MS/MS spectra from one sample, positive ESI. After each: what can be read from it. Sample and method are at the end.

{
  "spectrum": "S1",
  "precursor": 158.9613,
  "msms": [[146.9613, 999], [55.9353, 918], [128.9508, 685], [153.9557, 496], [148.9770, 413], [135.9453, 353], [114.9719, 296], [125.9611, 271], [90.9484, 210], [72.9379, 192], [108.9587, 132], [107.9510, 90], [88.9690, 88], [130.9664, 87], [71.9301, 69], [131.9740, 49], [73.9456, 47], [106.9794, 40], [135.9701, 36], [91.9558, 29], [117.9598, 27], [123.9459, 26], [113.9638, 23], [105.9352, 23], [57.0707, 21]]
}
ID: Reads as inorganic or metal-containing ion. Confidence 0.80. Elutes at 33.0 min.

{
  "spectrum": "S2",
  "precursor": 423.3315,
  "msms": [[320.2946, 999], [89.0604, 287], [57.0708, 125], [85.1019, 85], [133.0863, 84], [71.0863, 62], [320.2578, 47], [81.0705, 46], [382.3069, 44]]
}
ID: By mass alone: 133.0863 C6H13O3+, 89.0604 C4H9O2+, 85.1019 C6H13+. Elutes at 33.0 min.

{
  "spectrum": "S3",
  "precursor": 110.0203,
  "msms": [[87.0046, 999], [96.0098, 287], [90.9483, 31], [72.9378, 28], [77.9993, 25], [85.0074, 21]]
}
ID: Probably not a sample metabolite as such: magnesium adduct ion, MgC2H4N3O+. Confidence 0.92. Elutes at 32.9 min.

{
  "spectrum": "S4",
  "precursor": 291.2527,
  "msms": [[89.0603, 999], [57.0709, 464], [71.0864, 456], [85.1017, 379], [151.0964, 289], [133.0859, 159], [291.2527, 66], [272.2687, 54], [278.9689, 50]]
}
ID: Tentatively 2-[2-(2-decoxyethoxy)ethoxy]ethanol, CCCCCCCCCCOCCOCCOCCO or a related isomer (C16H34O4, [M+H]+). Confidence 0.65. Elutes at 33.0 min.
Candidates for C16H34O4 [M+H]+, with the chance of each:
2-[2-(2-decoxyethoxy)ethoxy]ethanol, CCCCCCCCCCOCCOCCOCCO: 0.65
none of these: 0.35
Assigned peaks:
57.0709 C4H9+
71.0864 C5H11+
85.1017 C6H13+
151.0964 C6H15O4+
291.2527 C16H35O4+ (precursor)

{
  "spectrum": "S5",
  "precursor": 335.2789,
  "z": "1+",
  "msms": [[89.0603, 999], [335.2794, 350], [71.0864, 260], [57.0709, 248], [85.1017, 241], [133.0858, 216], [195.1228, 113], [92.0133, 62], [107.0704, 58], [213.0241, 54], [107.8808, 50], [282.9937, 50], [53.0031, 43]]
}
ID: Tentatively 2-[2-[2-(2-decoxyethoxy)ethoxy]ethoxy]ethanol, CCCCCCCCCCOCCOCCOCCOCCO or a related isomer (C18H38O5, [M+H]+). Confidence 0.69. Elutes at 33.0 min.
Candidates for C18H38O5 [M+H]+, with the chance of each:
2-[2-[2-(2-decoxyethoxy)ethoxy]ethoxy]ethanol, CCCCCCCCCCOCCOCCOCCOCCO: 0.69
none of these: 0.31
Assigned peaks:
53.0031 C3HO+
57.0709 C4H9+
71.0864 C5H11+
85.1017 C6H13+
107.0704 C4H11O3+
195.1228 C8H19O5+
335.2794 C18H39O5+ (precursor)

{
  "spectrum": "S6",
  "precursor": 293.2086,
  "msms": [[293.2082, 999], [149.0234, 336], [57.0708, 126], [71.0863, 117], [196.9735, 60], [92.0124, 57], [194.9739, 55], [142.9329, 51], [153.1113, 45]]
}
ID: Ion formula probably C16H30NaO3+. This ion alone may not settle the call. Elutes at 33.0 min.

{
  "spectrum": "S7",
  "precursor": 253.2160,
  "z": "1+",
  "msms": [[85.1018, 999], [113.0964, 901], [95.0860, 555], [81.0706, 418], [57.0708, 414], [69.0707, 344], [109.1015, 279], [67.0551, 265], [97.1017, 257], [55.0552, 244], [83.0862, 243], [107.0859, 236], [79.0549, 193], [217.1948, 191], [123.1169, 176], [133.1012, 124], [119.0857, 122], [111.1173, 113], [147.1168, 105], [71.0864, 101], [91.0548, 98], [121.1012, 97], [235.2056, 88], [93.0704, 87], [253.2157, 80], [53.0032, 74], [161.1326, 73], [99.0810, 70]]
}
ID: [M+H-H2O]+ of C16H30O3; best candidate, uncertain: 10-keto palmitic acid, CCCCCCC(=O)CCCCCCCCC(=O)O. Confidence 0.58. Elutes at 33.0 min.
Candidates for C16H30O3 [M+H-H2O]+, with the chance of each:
10-keto palmitic acid, CCCCCCC(=O)CCCCCCCCC(=O)O: 0.58
none of these: 0.42
Assigned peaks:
53.0032 C3HO+
55.0552 C4H7+
57.0708 C4H9+
67.0551 C5H7+
69.0707 C5H9+
71.0864 C5H11+
79.0549 C6H7+
81.0706 C6H9+
83.0862 C6H11+
85.1018 C6H13+
91.0548 C7H7+
93.0704 C7H9+
95.0860 C7H11+
97.1017 C7H13+
99.0810 C6H11O+
107.0859 C8H11+
109.1015 C8H13+
111.1173 C8H15+
113.0964 C7H13O+
119.0857 C9H11+
121.1012 C9H13+
123.1169 C9H15+
133.1012 C10H13+
217.1948 C16H25+ (2 H2O lost)
235.2056 C16H27O+ (H2O lost)
253.2157 C16H29O2+ (precursor)

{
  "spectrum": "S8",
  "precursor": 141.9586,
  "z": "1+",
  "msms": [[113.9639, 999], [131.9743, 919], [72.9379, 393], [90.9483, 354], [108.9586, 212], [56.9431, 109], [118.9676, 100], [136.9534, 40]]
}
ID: Reads as inorganic or metal-containing ion. Confidence 0.80. Elutes at 33.0 min.

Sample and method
MS platform: Q Exactive
Material: sewage sludge
Method: iterative inclusion list acquisition
Project: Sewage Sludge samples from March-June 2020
